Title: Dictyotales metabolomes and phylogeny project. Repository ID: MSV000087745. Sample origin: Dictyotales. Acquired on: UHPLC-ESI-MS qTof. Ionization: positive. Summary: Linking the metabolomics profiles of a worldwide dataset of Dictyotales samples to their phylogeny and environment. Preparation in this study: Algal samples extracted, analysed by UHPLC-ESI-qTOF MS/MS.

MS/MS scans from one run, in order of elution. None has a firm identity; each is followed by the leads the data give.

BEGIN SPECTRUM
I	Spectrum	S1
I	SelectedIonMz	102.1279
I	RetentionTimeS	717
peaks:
102.1275 100 C6H16N+ precursor
58.0648 38 C3H8N+ loss of C3H8
74.0963 21 C4H12N+ loss of C2H4
59.0598 16
46.0651 8 C2H8N+ loss of C4H8
72.0807 4 C4H10N+ loss of C2H6
84.0788 3
75.1020 2
60.0442 2
56.0491 2
59.9600 2
53.9957 2
73.0748 1
85.0282 1
END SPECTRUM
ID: Likely Triethylamine, CCN(CC)CC (C6H15N, [M+H]+). (p = 0.82).
Ranked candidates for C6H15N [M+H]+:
  Triethylamine, CCN(CC)CC (0.82)
  not listed (0.18)

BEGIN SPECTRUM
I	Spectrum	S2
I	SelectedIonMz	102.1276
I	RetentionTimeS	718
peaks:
102.1275 100 C6H16N+ precursor
58.0649 37 C3H8N+ loss of C3H8
59.0606 16
74.0969 10 C4H12N+ loss of C2H4
72.0802 8 C4H10N+ loss of C2H6
46.0653 5 C2H8N+ loss of C4H8
60.0468 3
59.0682 2
59.0342 1
60.0631 1
95.0191 1
57.0701 1
55.0542 1
END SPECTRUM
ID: Likely Triethylamine, CCN(CC)CC (C6H15N, [M+H]+). (p = 0.82).
Ranked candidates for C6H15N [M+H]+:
  Triethylamine, CCN(CC)CC (0.82)
  not listed (0.18)

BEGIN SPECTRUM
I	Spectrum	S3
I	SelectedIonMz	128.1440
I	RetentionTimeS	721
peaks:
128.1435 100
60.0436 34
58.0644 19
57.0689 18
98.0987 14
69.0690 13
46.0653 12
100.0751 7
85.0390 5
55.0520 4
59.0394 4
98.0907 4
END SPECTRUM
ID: The ion is C8H18N+.

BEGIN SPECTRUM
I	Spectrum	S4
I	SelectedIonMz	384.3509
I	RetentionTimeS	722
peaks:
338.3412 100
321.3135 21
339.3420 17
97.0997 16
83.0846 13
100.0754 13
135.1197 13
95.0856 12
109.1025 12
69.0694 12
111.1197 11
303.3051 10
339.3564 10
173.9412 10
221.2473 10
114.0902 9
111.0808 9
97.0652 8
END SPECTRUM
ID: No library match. Formula: undetermined. Small ions: 111.0808 C7H11O+, 97.0652 C6H9O+, 95.0856 C7H11+, 69.0694 C5H9+.

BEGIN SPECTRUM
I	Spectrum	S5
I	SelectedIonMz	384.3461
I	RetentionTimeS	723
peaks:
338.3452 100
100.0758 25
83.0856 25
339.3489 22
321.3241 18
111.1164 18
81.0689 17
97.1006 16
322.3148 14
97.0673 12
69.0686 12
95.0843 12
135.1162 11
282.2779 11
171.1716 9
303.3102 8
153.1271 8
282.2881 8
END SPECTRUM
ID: Likely formula C23H45NO3 ([M+H]+, ion C23H46NO3+).

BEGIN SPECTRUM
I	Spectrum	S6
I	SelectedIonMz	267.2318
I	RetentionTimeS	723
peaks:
85.0277 100 C4H5O2+ loss of C13H26
267.2352 33
209.2010 14
165.1663 10
109.0997 9
191.1862 9
207.2191 8
147.1170 7
91.0572 7
149.1371 7
137.1025 7
140.1179 6
86.0308 6
209.1908 6 C14H25O+ loss of C3H6O
57.0699 5 C4H9+
122.0986 5
183.1111 5
83.0862 5 C6H11+ loss of C11H20O2
END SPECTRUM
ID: Best ion formula, uncertain: C17H31O2+. (p = 0.87).
Ranked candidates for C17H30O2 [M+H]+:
  Hydroprene, CCOC(=O)C=C(C)C=CCC(C)CCCC(C)C (0.21)
  not listed (0.79)

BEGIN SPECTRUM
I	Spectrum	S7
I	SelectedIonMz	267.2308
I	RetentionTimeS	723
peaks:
85.0281 100 C4H5O2+ loss of C13H26
267.2331 31 C17H31O2+ precursor
83.0856 11 C6H11+ loss of C11H20O2
113.0588 10 C6H9O2+ loss of C11H22
124.0877 8
155.1110 8
55.0553 7
122.1126 7
94.0723 7
97.0664 6
253.1467 6
141.0495 6
107.0890 5
121.1031 5
86.0317 5
123.0777 5
251.1180 5
45.0331 5 C2H5O+
END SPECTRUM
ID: Best ion formula, uncertain: C17H31O2+. (p = 0.90).
Ranked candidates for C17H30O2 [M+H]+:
  Hydroprene, CCOC(=O)C=C(C)C=CCC(C)CCCC(C)C (0.46)
  not listed (0.54)

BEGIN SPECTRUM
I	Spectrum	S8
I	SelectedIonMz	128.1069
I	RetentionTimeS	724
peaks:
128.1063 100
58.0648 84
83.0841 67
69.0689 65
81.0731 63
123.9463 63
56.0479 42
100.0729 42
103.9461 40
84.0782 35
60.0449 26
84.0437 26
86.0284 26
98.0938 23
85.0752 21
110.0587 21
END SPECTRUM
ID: The ion is C7H14NO+.

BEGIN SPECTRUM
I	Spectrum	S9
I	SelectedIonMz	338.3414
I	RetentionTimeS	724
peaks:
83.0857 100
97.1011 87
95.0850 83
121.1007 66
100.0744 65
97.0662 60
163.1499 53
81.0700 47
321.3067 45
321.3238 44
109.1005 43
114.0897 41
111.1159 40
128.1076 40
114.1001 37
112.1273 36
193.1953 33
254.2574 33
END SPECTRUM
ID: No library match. Candidate ion formulas, none certain: C22H44NO+, score 0.49. Small ions: 128.1076 C7H14NO+, 121.1007 C9H13+, 111.1159 C8H15+, 109.1005 C8H13+, 97.1011 C7H13+, 95.0850 C7H11+, 83.0857 C6H11+, 81.0700 C6H9+.

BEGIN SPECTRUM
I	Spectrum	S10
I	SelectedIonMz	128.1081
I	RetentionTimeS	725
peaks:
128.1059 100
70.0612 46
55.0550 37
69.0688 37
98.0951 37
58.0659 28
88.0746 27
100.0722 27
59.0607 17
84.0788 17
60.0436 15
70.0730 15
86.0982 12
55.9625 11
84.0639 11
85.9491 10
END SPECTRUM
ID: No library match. Formula: undetermined. Precursor loses C2H2O to 86.0982. Small ions: 60.0436 C2H6NO+, 58.0659 C3H8N+, 55.0550 C4H7+.

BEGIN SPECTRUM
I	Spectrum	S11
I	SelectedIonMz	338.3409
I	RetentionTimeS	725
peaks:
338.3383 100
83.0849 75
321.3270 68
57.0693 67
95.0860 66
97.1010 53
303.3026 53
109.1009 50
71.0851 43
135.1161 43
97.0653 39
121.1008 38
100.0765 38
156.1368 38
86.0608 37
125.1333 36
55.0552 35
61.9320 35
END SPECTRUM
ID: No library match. Formula: undetermined. Small ions: 135.1161 C10H15+, 125.1333 C9H17+, 121.1008 C9H13+, 109.1009 C8H13+, 100.0765 C5H10NO+, 97.1010 C7H13+, 97.0653 C6H9O+, 95.0860 C7H11+, 86.0608 C4H8NO+, 83.0849 C6H11+, 71.0851 C5H11+, 57.0693 C4H9+.

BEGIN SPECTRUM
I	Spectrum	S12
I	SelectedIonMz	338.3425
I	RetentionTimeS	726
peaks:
338.3422 100 C22H44NO+ precursor
57.0696 88 C4H9+
100.0775 67
97.1029 55
97.0648 54 C6H9O+
251.2390 53
321.3170 53 C22H41O+ loss of NH3
114.0910 52 C6H12NO+
121.1013 51 C9H13+
135.1163 45 C10H15+
93.0697 43 C7H9+
109.1009 43 C8H13+
83.0850 43 C6H11+
95.0859 42 C7H11+
111.1193 42
135.1256 40
149.1313 38
69.0705 36 C5H9+
END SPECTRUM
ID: Best ion formula, uncertain: C22H44NO+. Possibly formed in the source. (p = 0.87)

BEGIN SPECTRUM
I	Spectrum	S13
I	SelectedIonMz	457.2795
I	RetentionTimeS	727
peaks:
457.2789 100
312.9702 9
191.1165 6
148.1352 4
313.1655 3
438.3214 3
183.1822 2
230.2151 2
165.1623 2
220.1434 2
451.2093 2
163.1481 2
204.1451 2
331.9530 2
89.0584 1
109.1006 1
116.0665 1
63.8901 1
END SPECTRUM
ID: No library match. Formula: undetermined. Small ions: 163.1481 C12H19+, 109.1006 C8H13+.

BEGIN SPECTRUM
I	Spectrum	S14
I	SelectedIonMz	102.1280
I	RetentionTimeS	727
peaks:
102.1278 100 C6H16N+ precursor
58.0650 35 C3H8N+ loss of C3H8
74.0964 14 C4H12N+ loss of C2H4
59.0606 13
46.0648 8 C2H8N+ loss of C4H8
72.0817 5 C4H10N+ loss of C2H6
75.1006 3
55.0180 3
60.0409 1
73.0432 1
63.0154 1
74.9761 1
59.9504 1
73.0891 1
100.1122 1
59.0851 1
85.0311 1
45.0184 1
END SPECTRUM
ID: Likely Triethylamine, CCN(CC)CC (C6H15N, [M+H]+). Class: Organonitrogen compounds. (p = 0.82).
Ranked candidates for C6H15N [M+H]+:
  Triethylamine, CCN(CC)CC (0.82)
  not listed (0.18)

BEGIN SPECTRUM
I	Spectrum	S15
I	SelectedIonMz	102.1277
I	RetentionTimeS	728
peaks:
102.1278 100 C6H16N+ precursor
58.0646 30 C3H8N+ loss of C3H8
74.0965 22 C4H12N+ loss of C2H4
59.0601 19
72.0797 6
46.0654 5 C2H8N+ loss of C4H8
100.0778 3
83.0289 2
45.0461 1
85.0303 1
55.0560 1
58.0257 1
60.0442 1
85.0730 1
98.8728 1
59.9657 1
73.0830 1
END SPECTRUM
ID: Best ion formula, uncertain: C6H16N+. The call may need more than this one scan. (p = 0.72).
Ranked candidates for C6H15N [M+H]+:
  Triethylamine, CCN(CC)CC (0.52)
  not listed (0.48)

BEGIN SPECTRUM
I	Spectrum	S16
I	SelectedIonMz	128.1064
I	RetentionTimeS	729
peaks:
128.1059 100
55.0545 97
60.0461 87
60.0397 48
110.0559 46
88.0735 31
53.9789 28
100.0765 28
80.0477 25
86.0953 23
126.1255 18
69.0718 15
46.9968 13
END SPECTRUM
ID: The ion is C7H14NO+.

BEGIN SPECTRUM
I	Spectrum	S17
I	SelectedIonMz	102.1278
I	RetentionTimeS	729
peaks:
102.1281 100 C6H16N+ precursor
58.0647 46 C3H8N+ loss of C3H8
74.0967 22 C4H12N+ loss of C2H4
59.0600 11
46.0653 8 C2H8N+ loss of C4H8
72.0798 3 C4H10N+ loss of C2H6
59.0699 2
60.0438 1
60.0625 1
71.0700 1
100.0760 1
END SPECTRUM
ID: Likely Triethylamine, CCN(CC)CC (C6H15N, [M+H]+). Class: Organonitrogen compounds. (p = 0.82).
Ranked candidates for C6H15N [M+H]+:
  Triethylamine, CCN(CC)CC (0.82)
  not listed (0.18)

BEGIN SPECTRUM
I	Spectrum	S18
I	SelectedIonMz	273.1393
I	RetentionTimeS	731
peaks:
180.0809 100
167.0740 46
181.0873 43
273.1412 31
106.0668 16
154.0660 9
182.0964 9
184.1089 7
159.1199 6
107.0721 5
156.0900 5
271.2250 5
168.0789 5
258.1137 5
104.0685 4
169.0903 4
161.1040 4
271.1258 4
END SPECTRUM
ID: Best ion formula, uncertain: C19H17N2+. A better scan would help confirm this.

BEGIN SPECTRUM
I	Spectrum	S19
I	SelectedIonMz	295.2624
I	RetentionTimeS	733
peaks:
85.0281 100 C4H5O2+
295.2603 33 C19H35O2+ precursor
83.0842 11
293.2447 10
81.0675 10
97.0644 10 C6H9O+ loss of C13H26O
113.0598 9 C6H9O2+ loss of C13H26
107.0848 7 C8H11+ loss of C11H24O2
241.0653 7
78.8708 6
219.2232 6
237.2152 6
85.0676 5
121.1013 5 C9H13+ loss of C10H22O2
123.0787 5
81.0788 5
111.1213 4
135.1179 4
END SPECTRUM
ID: Likely formula C19H34O2 ([M+H]+, ion C19H35O2+). (p = 0.75).
Ranked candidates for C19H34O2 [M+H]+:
  6-methyl-2-tridecyl-2,3-dihydropyran-4-one, CCCCCCCCCCCCCC1CC(=O)C=C(C)O1 (0.09)
  Sterculic acid, CCCCCCCCC1=C(CCCCCCCC(=O)O)C1 (0.06)
  not listed (0.85)

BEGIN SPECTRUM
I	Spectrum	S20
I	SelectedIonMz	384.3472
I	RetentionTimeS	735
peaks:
338.3399 100 C22H44NO+ loss of CH2O2
321.3222 23
339.3440 17
97.1015 17 C7H13+
83.0857 15 C6H11+
95.0853 14 C7H11+
100.0775 13
121.1000 12
111.1158 11
114.0892 10
97.0652 10 C6H9O+
135.1176 9 C10H15+
57.0699 8 C4H9+
109.1030 8
111.0826 8
81.0712 7
109.0659 6
278.2925 6
END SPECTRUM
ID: Likely formula C23H45NO3 ([M+H]+, ion C23H46NO3+). (p = 0.82)

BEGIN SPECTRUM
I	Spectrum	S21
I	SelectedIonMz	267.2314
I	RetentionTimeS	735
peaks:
85.0280 100 C4H5O2+ loss of C13H26
267.2325 37 C17H31O2+ precursor
113.0632 11
135.1193 11
98.9853 9
109.1033 9
248.1734 5
86.0302 5
79.0549 5 C6H7+ loss of C11H24O2
68.9837 5
83.0886 5
161.1302 5
107.0853 4 C8H11+ loss of C9H20O2
225.2213 4
191.1747 4
265.2160 4
114.0635 3
121.1010 3
END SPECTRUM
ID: Best ion formula, uncertain: C17H31O2+. A better scan would help confirm this. (p = 0.87).
Ranked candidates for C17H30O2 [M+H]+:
  Hydroprene, CCOC(=O)C=C(C)C=CCC(C)CCCC(C)C (0.38)
  not listed (0.62)

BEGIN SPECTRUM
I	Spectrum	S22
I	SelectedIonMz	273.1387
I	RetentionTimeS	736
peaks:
180.0813 100 C13H10N+ loss of C6H7N
181.0880 58 C13H11N+•
167.0712 48
273.1350 32
273.1428 25
106.0645 15 C7H8N+ loss of C12H9N
258.1148 14 C18H14N2+•
168.0782 13
195.0957 11
270.1200 9
110.1001 9
107.0675 8
166.0740 8
154.0667 7
107.0749 7
254.2214 7
108.9122 6
256.1104 6
END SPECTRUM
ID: Likely formula C19H16N2 ([M+H]+, ion C19H17N2+). A better scan would help confirm this. (p = 0.77)

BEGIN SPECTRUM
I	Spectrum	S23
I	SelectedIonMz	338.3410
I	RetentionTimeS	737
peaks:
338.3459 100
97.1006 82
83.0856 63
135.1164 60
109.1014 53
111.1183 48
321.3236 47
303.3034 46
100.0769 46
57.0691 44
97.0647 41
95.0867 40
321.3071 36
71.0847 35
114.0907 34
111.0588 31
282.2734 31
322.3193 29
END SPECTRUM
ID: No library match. Candidate ion formulas, none certain: C22H44NO+, score 0.55. If right, neutral C22H43NO, [M+H]+. If C22H44NO+: peaks explained: 303.3034 C22H39+, 135.1164 C10H15+, 114.0907 C6H12NO+, 109.1014 C8H13+, 97.1006 C7H13+, 97.0647 C6H9O+, 83.0856 C6H11+, 71.0847 C5H11+, 57.0691 C4H9+. Precursor loses H2O + NH3 to 303.3034.

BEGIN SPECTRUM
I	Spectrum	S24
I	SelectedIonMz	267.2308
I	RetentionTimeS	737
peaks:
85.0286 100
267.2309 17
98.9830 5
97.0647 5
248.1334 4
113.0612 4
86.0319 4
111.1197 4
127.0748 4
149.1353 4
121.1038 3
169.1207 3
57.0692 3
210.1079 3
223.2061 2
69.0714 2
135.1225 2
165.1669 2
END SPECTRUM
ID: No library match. Candidate ion formulas, none certain: C17H31O2+, score 0.52. If C17H31O2+: fragments: 97.0647 C6H9O+, 85.0286 C4H5O2+.

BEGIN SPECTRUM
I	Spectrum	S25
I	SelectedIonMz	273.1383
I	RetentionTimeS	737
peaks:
180.0806 100 C13H10N+ loss of C6H7N
167.0737 54 C12H9N+•
181.0885 38 C13H11N+•
273.1383 18 C19H17N2+ precursor
106.0662 9
168.0766 8
182.0911 7
258.1119 7
271.2016 7
182.0821 6
257.1115 6
183.0853 6
181.0724 6
256.1701 5
166.0775 5
130.0645 5 C9H8N+ loss of C10H9N
180.0524 4
104.0464 4
END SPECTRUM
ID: Best ion formula, uncertain: C19H17N2+. (p = 0.66).
Ranked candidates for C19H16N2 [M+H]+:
  N-methyl-N-phenylcarbazol-9-amine, CN(c1ccccc1)n1c2ccccc2c2ccccc21 (0.44)
  not listed (0.56)
